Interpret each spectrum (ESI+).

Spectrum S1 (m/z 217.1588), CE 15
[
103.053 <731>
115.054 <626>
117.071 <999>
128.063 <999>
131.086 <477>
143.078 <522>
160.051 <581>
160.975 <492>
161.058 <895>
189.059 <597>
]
Tentative composition C15H21O+. Some main peaks are unassigned, so the spectrum may be mixed. The spectrum may be mixed. Retention 195 s.

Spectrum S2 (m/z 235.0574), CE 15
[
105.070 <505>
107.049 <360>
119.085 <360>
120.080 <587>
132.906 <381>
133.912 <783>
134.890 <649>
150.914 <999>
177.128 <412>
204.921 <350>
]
Small ions: 105.070 C8H9+. Retention 198 s.

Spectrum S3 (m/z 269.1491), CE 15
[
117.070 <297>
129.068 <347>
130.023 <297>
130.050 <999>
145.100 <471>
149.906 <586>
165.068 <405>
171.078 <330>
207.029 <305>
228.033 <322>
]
Small ions: 130.050 C5H8NO3+. Retention 199 s.

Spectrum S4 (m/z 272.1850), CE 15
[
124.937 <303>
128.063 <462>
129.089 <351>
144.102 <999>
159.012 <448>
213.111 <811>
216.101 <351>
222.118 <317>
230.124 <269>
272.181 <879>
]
Tentative composition C14H26NO4+. Some main peaks are unassigned, so the spectrum may be mixed. Retention 203 s.

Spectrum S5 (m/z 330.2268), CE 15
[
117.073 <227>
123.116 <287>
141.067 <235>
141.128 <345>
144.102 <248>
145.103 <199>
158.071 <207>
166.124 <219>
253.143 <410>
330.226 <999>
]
Tentative composition C17H32NO5+. A better scan would help confirm this. Some main peaks are unassigned, so the spectrum may be mixed. Retention 203 s.

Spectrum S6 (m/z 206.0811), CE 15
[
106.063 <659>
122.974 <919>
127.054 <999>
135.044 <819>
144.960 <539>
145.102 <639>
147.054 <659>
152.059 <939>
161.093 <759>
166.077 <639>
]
Tentative composition C11H12NO3+. Some main peaks are unassigned, so the spectrum may be mixed. Retention 205 s.

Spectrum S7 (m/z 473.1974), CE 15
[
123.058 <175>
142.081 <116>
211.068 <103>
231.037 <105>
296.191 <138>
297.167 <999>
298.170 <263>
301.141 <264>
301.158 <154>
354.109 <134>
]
Likely formula C20H34O11 ([M+Na]+, ion C20H34NaO11+). A better scan would help confirm this. Retention 206 s.
Fragment ions: 297.167 C14H26NaO5+; 301.141 C18H21O4+

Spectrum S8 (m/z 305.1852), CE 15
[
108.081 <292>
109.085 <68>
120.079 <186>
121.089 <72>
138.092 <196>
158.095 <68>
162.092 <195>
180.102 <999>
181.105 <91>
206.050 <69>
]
The ion is C17H25N2O3+. A better scan would help confirm this. Retention 207 s.
Fragment ions: 108.081 C7H10N+; 138.092 C8H12NO+; 162.092 C10H12NO+; 180.102 C10H14NO2+

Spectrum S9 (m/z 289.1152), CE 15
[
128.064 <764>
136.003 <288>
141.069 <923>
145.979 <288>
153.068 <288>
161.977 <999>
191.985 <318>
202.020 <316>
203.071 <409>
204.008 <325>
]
No confident match or formula. Retention 211 s.

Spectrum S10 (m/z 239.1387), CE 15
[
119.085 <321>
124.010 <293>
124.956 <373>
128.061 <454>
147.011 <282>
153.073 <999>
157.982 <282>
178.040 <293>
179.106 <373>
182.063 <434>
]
The ion is C12H19N2O3+. A better scan would help confirm this. Some main peaks are unassigned, so the spectrum may be mixed. Retention 212 s.

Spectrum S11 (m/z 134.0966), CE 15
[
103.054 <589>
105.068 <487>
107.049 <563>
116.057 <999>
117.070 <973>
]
The ion is C9H12N+. Some main peaks are unassigned, so the spectrum may be mixed. Retention 212 s.

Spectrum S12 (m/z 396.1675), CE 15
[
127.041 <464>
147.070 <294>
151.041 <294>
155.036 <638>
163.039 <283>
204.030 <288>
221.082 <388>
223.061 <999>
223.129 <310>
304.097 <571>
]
Tentative composition C16H30NO8S+. A better scan would help confirm this. Retention 213 s.
Fragment ions: 155.036 C4H11O4S+; 163.039 C9H7O3+; 204.030 C10H6NO4+

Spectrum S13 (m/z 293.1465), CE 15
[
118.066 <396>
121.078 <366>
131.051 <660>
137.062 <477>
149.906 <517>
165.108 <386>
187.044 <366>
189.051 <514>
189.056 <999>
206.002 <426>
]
Small ions: 118.066 C8H8N+. Retention 215 s.

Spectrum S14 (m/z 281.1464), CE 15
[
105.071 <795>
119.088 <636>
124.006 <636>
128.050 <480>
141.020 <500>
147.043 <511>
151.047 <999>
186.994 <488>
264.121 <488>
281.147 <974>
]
Tentative composition C12H22N2NaO4+. This ion alone may not settle the call. Some main peaks are unassigned, so the spectrum may be mixed. Retention 218 s.

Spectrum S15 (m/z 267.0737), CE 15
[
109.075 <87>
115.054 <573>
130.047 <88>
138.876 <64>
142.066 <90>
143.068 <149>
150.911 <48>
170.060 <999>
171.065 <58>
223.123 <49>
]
Tentative composition C13H12N2NaO3+. A better scan would help confirm this. Retention 223 s.
Structure candidates for C13H12N2O3 [M+Na]+, most likely first: 2-[3-(1H-indol-2-yl)prop-2-enoylamino]acetic acid, O=C(O)CNC(=O)C=Cc1cc2ccccc2[nH]1 11%; Indolyl-3-acryloylglycine, O=C(O)CNC(=O)C=Cc1c[nH]c2ccccc12 4%; something else 85%
Fragment ions: 115.054 C9H7+; 142.066 C10H8N+; 170.060 C11H8NO+

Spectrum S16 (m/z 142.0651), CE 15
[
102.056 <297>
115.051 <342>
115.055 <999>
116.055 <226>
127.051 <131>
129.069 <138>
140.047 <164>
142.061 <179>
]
The ion is C10H8N+. A better scan would help confirm this. Some main peaks are unassigned, so the spectrum may be mixed. Retention 224 s.

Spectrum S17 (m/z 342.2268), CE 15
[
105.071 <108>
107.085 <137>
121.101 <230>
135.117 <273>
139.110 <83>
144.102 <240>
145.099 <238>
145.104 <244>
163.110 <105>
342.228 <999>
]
Tentative composition C18H32NO5+. A better scan would help confirm this. Retention 225 s.

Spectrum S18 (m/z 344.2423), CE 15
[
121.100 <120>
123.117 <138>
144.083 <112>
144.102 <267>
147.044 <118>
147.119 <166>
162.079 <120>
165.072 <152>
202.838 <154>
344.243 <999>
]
No annotation. Retention 226 s.

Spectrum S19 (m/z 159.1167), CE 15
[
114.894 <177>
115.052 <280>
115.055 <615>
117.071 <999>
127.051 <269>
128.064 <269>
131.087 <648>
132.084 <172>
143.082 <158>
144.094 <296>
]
Tentative composition C12H15+. Retention 231 s.
Fragment ions: 115.055 C9H7+; 117.071 C9H9+; 131.087 C10H11+

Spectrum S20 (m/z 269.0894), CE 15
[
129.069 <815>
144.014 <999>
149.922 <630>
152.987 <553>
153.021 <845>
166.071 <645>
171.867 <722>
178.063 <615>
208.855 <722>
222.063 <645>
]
Tentative composition C13H14N2NaO3+. This ion alone may not settle the call. Retention 232 s.

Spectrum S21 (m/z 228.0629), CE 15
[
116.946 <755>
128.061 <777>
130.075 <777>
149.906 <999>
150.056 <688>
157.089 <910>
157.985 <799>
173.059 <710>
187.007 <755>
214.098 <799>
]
Tentative composition C8H11N4O2S+. What was isolated is the M+1 isotope of that ion. Retention 236 s.

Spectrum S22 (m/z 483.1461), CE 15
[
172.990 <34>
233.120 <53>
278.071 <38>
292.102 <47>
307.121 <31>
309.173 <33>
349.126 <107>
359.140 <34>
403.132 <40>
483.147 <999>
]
Tentative composition C20H28NaO12+. A better scan would help confirm this. Retention 236 s.

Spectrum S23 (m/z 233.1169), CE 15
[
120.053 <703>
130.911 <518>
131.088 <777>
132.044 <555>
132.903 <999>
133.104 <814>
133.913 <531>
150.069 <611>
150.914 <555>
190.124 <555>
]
Tentative composition C14H17O3+. Some main peaks are unassigned, so the spectrum may be mixed. Retention 240 s.

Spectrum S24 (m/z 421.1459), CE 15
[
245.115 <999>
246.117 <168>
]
Likely formula C19H26O9 ([M+Na]+, ion C19H26NaO9+). A better scan would help confirm this. Retention 244 s.
Fragment ions: 245.115 C13H18NaO3+

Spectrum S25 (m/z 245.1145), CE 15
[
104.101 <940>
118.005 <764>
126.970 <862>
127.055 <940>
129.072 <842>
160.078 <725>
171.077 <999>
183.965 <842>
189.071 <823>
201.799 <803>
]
Tentative composition C13H18NaO3+. This ion alone may not settle the call. Some main peaks are unassigned, so the spectrum may be mixed. Retention 246 s.

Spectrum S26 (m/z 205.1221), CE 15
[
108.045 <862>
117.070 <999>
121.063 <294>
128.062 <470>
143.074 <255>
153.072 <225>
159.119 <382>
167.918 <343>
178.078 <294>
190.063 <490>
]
Tentative composition C13H17O2+. Some main peaks are unassigned, so the spectrum may be mixed. Retention 249 s.

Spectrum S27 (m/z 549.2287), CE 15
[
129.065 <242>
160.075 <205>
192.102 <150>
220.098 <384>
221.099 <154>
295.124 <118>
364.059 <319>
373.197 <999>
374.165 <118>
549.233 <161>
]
Tentative composition C26H38NaO11+. A better scan would help confirm this. Some main peaks are unassigned, so the spectrum may be mixed. Retention 252 s.

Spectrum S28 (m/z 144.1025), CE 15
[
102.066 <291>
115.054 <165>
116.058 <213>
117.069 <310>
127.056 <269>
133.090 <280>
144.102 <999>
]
Tentative composition C7H14NO2+. The spectrum may be mixed. Retention 253 s.

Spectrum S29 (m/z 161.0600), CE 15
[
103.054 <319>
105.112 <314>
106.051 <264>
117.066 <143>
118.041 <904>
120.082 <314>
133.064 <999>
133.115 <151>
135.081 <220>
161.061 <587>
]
Tentative formulas, best first: C10H9O2+, score 0.93. Under C10H9O2+: main product ions: 133.064 C9H9O+, 103.054 C8H7+. Retention 255 s.

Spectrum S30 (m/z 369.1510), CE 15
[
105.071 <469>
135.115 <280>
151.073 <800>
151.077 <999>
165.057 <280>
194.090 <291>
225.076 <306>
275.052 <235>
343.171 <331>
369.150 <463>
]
Tentative composition C16H26NaO8+. A better scan would help confirm this. Retention 256 s.

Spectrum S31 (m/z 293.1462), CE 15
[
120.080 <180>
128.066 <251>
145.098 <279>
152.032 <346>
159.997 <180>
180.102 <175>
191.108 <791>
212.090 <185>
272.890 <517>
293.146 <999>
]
Likely formula C13H22N2O4 ([M+Na]+, ion C13H22N2NaO4+). A better scan would help confirm this. Retention 259 s.
Fragment ions: 152.032 C5H7NNaO3+; 180.102 C10H14NO2+; 191.108 C12H15O2+; 212.090 C8H15NNaO4+; 293.146 C13H22N2NaO4+ precursor

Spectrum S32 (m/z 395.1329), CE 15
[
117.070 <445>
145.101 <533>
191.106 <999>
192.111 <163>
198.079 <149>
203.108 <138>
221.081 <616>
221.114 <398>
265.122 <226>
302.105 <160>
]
Tentative composition C19H23O9+. A better scan would help confirm this. Retention 261 s.
Fragment ions: 117.070 C9H9+; 145.101 C11H13+; 191.106 C12H15O2+; 203.108 C13H15O2+; 221.081 C12H13O4+; 265.122 C18H17O2+

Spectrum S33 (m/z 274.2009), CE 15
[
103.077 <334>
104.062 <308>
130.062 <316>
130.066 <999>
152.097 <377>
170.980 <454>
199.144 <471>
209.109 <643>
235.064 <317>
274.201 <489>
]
Unknown. Retention 263 s.

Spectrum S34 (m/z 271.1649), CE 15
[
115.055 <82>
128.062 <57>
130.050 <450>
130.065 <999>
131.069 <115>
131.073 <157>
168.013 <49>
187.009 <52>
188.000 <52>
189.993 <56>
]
Tentative composition C13H23N2O4+. A better scan would help confirm this. Retention 264 s.
Fragment ions: 115.055 C9H7+; 130.050 C5H8NO3+; 130.065 C9H8N+

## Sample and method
Mass spectrometer: Waters SYNAPT G2-S
